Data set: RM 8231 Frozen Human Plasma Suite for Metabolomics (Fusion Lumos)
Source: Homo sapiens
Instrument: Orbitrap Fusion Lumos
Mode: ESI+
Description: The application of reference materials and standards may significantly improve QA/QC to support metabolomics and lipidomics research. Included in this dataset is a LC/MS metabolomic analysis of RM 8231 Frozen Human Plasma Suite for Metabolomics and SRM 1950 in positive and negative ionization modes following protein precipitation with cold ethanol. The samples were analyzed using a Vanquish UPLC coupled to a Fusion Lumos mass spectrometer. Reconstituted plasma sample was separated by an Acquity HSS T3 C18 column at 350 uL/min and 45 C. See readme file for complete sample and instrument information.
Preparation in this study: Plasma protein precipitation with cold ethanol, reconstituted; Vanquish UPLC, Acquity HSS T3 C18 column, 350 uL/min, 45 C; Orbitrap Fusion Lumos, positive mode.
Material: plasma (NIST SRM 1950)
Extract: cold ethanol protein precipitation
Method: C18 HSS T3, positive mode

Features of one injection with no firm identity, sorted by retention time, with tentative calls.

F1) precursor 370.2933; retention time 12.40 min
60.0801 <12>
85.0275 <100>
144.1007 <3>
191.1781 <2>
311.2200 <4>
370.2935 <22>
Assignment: Ion C21H40NO4+, likely [M]+ of C21H40NO4; structure open. Likely class: Fatty Acyls.
Fragment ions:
m/z 370.2935 C21H40NO4+ precursor
m/z 311.2200 C18H31O4+ loss of C3H9N
m/z 85.0275 C4H5O2+
m/z 60.0801 C3H10N+

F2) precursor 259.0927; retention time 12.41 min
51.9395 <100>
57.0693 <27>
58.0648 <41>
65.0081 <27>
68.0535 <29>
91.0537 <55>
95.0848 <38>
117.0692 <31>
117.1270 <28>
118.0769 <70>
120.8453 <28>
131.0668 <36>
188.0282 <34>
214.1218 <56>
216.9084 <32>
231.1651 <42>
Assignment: Tentative composition C13H16NaO4+. A better scan would help confirm this. Some main peaks are unassigned, so the spectrum may be mixed.

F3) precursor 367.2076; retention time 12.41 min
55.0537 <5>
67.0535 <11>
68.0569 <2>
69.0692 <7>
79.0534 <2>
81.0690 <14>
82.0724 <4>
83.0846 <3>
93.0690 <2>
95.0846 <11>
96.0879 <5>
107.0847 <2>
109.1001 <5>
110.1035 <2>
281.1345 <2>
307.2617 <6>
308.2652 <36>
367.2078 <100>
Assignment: Tentative composition C18H32NaO6+. The call may need more than this one scan.
Fragment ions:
m/z 367.2078 C18H32NaO6+ precursor
m/z 281.1345 C13H22NaO5+ loss of C5H10O
m/z 109.1001 C8H13+
m/z 107.0847 C8H11+
m/z 95.0846 C7H11+
m/z 93.0690 C7H9+
m/z 83.0846 C6H11+
m/z 81.0690 C6H9+
m/z 79.0534 C6H7+
m/z 69.0692 C5H9+
m/z 67.0535 C5H7+
m/z 55.0537 C4H7+

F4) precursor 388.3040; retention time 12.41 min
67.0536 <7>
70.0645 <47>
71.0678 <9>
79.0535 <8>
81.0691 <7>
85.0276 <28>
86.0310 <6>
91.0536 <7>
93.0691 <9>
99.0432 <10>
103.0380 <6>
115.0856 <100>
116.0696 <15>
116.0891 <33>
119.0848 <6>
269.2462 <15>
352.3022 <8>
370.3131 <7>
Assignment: Tentative composition C21H42NO5+. This ion alone may not settle the call.

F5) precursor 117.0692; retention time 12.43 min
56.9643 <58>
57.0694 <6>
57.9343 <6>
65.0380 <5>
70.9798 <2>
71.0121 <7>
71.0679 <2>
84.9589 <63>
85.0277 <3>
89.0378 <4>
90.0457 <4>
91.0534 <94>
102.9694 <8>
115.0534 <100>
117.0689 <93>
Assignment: Composition C9H9+; not identified further. A better scan would help confirm this.

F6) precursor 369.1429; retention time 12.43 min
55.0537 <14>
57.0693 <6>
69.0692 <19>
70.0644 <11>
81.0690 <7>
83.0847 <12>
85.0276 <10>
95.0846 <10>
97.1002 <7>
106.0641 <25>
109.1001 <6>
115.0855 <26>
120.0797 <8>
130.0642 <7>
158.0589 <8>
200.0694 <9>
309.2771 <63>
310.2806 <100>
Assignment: Composition C20H21N2O5+; not identified further. A better scan would help confirm this.

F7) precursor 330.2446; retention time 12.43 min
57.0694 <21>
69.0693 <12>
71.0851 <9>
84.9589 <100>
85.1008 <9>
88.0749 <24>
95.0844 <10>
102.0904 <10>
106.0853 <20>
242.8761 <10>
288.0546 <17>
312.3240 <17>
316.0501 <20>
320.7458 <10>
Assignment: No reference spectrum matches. Formula: undetermined. Low-mass fragments fit 106.0853 C4H12NO2+, 102.0904 C5H12NO+, 95.0844 C7H11+, 88.0749 C4H10NO+, 85.1008 C6H13+, 71.0851 C5H11+, 69.0693 C5H9+, 57.0694 C4H9+.

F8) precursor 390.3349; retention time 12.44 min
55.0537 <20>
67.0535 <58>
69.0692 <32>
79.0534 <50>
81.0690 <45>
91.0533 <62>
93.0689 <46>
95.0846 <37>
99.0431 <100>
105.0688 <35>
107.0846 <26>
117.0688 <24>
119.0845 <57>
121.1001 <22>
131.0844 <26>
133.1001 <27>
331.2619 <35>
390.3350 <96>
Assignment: Probably FA 20:4 ester of choline, C25H44NO2, as [M]+.
Fragment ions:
m/z 390.3350 C25H44NO2+ precursor
m/z 133.1001 C10H13+
m/z 131.0844 C10H11+
m/z 121.1001 C9H13+
m/z 119.0845 C9H11+
m/z 117.0688 C9H9+
m/z 107.0846 C8H11+
m/z 105.0688 C8H9+
m/z 99.0431 C5H7O2+
m/z 95.0846 C7H11+
m/z 93.0689 C7H9+
m/z 91.0533 C7H7+
m/z 81.0690 C6H9+
m/z 79.0534 C6H7+
m/z 69.0692 C5H9+
m/z 67.0535 C5H7+
m/z 55.0537 C4H7+

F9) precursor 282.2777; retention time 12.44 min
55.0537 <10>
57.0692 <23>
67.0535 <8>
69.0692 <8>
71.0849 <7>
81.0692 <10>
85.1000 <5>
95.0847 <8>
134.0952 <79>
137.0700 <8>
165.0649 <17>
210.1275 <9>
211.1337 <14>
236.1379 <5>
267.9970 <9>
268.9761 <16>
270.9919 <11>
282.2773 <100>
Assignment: Composition C18H36NO+; not identified further.

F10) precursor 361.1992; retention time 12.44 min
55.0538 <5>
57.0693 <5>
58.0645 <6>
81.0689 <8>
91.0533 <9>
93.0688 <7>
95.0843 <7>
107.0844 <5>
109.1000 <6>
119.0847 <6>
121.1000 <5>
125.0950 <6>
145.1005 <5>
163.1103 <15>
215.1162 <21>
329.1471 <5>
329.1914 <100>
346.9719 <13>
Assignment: Tentative composition C21H29O5+. Some main peaks are unassigned, so the spectrum may be mixed.

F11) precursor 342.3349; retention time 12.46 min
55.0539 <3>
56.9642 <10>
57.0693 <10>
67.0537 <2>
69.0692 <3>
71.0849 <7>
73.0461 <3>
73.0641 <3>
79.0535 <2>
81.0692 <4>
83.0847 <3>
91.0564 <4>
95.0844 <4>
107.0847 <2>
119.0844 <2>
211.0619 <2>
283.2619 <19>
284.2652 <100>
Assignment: Composition C21H44NO2+; not identified further. Some main peaks are unassigned, so the spectrum may be mixed.

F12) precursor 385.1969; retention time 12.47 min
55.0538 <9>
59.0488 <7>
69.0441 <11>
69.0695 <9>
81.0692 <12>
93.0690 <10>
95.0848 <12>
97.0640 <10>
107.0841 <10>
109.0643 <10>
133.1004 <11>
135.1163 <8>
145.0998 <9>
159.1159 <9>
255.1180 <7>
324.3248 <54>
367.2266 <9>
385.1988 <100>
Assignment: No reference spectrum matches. Formula: undetermined. Low-mass fragments fit 159.1159 C12H15+, 145.0998 C11H13+, 135.1163 C10H15+, 133.1004 C10H13+, 109.0643 C7H9O+, 107.0841 C8H11+, 97.0640 C6H9O+, 95.0848 C7H11+, 93.0690 C7H9+, 81.0692 C6H9+, 69.0695 C5H9+, 69.0441 C3H5N2+, 59.0488 C3H7O+, 55.0538 C4H7+.

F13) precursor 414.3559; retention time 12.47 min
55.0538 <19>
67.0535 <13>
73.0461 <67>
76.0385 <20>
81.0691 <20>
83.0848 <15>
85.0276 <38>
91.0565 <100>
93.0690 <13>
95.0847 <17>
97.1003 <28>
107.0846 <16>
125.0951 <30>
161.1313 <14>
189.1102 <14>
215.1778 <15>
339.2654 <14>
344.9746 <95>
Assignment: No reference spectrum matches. Formula: undetermined. Low-mass fragments fit 161.1313 C12H17+, 125.0951 C8H13O+, 107.0846 C8H11+, 97.1003 C7H13+, 95.0847 C7H11+, 93.0690 C7H9+, 85.0276 C4H5O2+, 83.0848 C6H11+, 81.0691 C6H9+, 76.0385 C2H6NO2+, 67.0535 C5H7+, 55.0538 C4H7+.

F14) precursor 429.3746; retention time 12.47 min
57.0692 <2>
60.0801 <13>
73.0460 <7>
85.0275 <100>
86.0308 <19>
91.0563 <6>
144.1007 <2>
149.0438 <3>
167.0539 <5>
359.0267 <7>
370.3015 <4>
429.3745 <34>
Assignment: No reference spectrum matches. Formula: undetermined. Low-mass fragments fit 85.0275 C4H5O2+, 60.0801 C3H10N+. Often a marker: 85.0275 (the acylcarnitine marker); isomers are possible.

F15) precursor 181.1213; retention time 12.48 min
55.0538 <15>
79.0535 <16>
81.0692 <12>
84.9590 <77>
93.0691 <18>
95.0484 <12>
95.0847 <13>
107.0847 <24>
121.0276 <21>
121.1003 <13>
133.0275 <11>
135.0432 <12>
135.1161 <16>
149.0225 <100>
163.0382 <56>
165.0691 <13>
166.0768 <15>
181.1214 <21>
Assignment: Composition C11H17O2+; not identified further. A better scan would help confirm this. Some main peaks are unassigned, so the spectrum may be mixed.

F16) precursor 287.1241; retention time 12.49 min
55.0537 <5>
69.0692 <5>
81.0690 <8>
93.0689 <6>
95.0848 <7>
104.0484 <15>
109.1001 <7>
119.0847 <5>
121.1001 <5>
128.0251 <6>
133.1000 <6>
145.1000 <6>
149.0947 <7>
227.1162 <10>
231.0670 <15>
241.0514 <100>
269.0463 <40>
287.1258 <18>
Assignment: Tentative composition C15H20NaO4+. A better scan would help confirm this. Some main peaks are unassigned, so the spectrum may be mixed.

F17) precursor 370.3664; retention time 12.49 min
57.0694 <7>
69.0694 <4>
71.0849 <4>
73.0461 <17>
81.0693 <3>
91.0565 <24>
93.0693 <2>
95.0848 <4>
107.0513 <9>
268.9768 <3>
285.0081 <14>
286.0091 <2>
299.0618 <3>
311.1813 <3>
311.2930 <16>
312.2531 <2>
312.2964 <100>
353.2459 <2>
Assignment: Tentative composition C23H48NO2+. Some main peaks are unassigned, so the spectrum may be mixed.

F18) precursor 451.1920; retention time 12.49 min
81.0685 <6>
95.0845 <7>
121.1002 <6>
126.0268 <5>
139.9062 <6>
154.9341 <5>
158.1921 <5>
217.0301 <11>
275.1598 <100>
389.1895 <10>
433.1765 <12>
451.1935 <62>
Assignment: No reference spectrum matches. Candidate ion formulas, none certain: C21H32NaO9+, score 0.34. Neutral losses: C6H8O6 to 275.1598. Low-mass fragments fit 121.1002 C9H13+, 95.0845 C7H11+.

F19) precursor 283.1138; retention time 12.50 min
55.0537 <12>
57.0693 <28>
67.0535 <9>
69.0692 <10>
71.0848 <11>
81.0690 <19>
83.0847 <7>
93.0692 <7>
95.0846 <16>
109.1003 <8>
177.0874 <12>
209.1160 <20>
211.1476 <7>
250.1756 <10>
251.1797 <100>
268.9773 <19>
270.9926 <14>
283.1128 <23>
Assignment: Tentative composition C12H20NaO6+. The call may need more than this one scan.

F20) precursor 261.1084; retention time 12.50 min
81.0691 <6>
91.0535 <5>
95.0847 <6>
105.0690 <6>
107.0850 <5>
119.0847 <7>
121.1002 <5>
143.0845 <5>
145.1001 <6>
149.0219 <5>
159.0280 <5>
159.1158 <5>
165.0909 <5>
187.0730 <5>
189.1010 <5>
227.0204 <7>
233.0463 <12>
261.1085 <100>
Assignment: Ion C13H18NaO4+, likely [M+Na]+ of C13H18O4; structure open. A better scan would help confirm this.
Fragment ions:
m/z 261.1085 C13H18NaO4+ precursor
m/z 187.0730 C12H11O2+ loss of CH7NaO2
m/z 159.1158 C12H15+
m/z 149.0219 C8H5O3+
m/z 145.1001 C11H13+
m/z 143.0845 C11H11+
m/z 121.1002 C9H13+
m/z 119.0847 C9H11+
m/z 107.0850 C8H11+
m/z 105.0690 C8H9+
m/z 95.0847 C7H11+
m/z 91.0535 C7H7+
m/z 81.0691 C6H9+

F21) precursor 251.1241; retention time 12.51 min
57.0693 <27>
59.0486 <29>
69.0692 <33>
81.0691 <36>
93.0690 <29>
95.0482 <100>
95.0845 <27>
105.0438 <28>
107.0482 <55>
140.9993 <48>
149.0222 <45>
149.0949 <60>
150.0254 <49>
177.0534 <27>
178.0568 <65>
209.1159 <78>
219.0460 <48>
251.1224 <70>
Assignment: Tentative composition C12H20NaO4+. The call may need more than this one scan.
Fragment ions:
m/z 251.1224 C12H20NaO4+ precursor
m/z 209.1159 C12H17O3+ loss of H3NaO
m/z 149.0949 C10H13O+
m/z 107.0482 C7H7O+
m/z 95.0845 C7H11+
m/z 95.0482 C6H7O+
m/z 93.0690 C7H9+
m/z 81.0691 C6H9+
m/z 69.0692 C5H9+
m/z 59.0486 C3H7O+
m/z 57.0693 C4H9+

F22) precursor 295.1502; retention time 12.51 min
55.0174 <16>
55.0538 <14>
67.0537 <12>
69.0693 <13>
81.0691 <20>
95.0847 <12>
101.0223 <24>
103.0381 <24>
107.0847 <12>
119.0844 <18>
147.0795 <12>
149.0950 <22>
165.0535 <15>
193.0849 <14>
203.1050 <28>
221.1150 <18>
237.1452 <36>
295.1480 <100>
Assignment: Tentative composition C12H19N6O3+. The call may need more than this one scan.
Fragment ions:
m/z 295.1480 C12H19N6O3+ precursor
m/z 221.1150 C11H15N3O2+•
m/z 107.0847 C8H11+
m/z 103.0381 C4H7O3+
m/z 101.0223 C4H5O3+
m/z 95.0847 C7H11+
m/z 81.0691 C6H9+
m/z 69.0693 C5H9+
m/z 67.0537 C5H7+
m/z 55.0538 C4H7+
m/z 55.0174 C3H3O+

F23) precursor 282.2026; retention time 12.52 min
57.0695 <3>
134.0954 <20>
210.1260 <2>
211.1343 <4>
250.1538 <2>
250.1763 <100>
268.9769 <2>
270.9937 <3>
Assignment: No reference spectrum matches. Formula: undetermined. Neutral losses: CH4O to 250.1763.

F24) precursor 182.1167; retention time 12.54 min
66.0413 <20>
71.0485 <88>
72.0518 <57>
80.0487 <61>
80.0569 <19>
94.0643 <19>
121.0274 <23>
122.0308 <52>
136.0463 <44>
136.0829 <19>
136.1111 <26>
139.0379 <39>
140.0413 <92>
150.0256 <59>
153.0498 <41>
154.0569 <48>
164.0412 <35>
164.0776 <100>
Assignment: Ion C10H16NO2+, likely [M+H]+ of C10H15NO2; structure open. Some main peaks are unassigned, so the spectrum may be mixed.

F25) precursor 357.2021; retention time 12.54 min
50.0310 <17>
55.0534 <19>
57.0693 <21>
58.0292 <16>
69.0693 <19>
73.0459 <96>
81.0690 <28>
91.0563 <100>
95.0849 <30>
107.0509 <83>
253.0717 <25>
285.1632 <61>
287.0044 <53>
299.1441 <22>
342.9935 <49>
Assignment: Tentative composition C20H30NaO4+. A better scan would help confirm this.
